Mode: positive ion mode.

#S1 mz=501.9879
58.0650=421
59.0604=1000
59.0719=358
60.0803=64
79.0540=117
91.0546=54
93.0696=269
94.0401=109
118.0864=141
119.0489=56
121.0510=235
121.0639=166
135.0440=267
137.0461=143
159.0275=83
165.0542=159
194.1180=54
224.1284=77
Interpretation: By mass alone: 137.0461 C5H5N4O+, 118.0864 C5H12NO2+, 93.0696 C7H9+, 59.0604 C2H7N2+, 58.0650 C3H8N+. RT 4.0 min.

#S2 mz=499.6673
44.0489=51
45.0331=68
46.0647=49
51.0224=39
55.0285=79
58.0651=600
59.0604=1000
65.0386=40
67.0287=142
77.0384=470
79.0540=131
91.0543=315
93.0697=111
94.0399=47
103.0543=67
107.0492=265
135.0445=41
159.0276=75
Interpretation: By mass alone: 107.0492 C7H7O+, 91.0543 C7H7+, 77.0384 C6H5+, 59.0604 C2H7N2+, 58.0651 C3H8N+. Possible markers: 91.0543 (benzyl or tropylium). RT 4.0 min.

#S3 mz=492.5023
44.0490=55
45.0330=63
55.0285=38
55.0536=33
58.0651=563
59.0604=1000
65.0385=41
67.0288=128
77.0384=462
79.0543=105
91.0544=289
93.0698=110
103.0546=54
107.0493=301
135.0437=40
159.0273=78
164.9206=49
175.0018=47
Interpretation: By mass alone: 107.0493 C7H7O+, 91.0544 C7H7+, 77.0384 C6H5+, 59.0604 C2H7N2+, 58.0651 C3H8N+. Possible markers: 91.0544 (benzyl or tropylium). RT 4.0 min.

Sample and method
Species named by the depositors: Water
This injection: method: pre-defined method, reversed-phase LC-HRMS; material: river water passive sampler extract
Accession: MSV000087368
